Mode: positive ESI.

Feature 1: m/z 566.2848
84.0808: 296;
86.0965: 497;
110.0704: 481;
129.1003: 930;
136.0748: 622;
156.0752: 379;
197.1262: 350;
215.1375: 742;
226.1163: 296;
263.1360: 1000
Low-mass fragments fit 86.0965 C5H12N+, 84.0808 C5H10N+. Often a marker: 86.0965 (leucine or isoleucine immonium), 84.0808 (lysine or pipecolate immonium); isomers are possible. tR 3.1 min.

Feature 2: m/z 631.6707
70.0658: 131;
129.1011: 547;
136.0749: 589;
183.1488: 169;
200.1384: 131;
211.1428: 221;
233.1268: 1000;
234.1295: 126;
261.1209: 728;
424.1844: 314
Not annotated. tR 3.2 min.

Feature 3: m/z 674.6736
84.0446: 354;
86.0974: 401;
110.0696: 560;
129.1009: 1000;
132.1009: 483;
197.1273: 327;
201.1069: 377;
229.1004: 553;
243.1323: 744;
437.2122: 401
Low-mass fragments fit 84.0446 C4H6NO+. Often a marker: 84.0446 (glutamate or glutamine fragment); isomers are possible. tR 3.3 min.

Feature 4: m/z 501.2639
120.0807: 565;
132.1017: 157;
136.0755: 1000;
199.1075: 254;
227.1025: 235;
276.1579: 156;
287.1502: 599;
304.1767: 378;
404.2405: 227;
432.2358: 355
Low-mass fragments fit 136.0755 C8H10NO+, 132.1017 C6H14NO2+. Often a marker: 136.0755 (tyrosine immonium); isomers are possible. tR 3.5 min.

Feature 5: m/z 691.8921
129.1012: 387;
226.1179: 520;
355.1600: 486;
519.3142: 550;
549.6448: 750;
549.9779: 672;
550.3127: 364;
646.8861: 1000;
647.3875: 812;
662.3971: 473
No annotation. tR 3.5 min.

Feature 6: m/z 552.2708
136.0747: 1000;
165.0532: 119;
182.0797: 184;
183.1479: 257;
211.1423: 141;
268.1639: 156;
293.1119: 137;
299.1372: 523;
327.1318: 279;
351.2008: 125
Unknown. tR 3.6 min.

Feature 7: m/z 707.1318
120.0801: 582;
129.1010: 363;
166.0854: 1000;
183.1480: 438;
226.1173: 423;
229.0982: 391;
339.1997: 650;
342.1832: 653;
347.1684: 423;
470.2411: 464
Unknown. tR 3.6 min.

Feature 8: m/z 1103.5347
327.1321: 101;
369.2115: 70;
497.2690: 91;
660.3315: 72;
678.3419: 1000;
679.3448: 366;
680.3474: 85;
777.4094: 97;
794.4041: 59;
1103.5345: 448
Ion formula probably C54H75N10O15+. (p = 0.66). tR 3.6 min.

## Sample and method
Species: Mus musculus
Instrument: impact
Method: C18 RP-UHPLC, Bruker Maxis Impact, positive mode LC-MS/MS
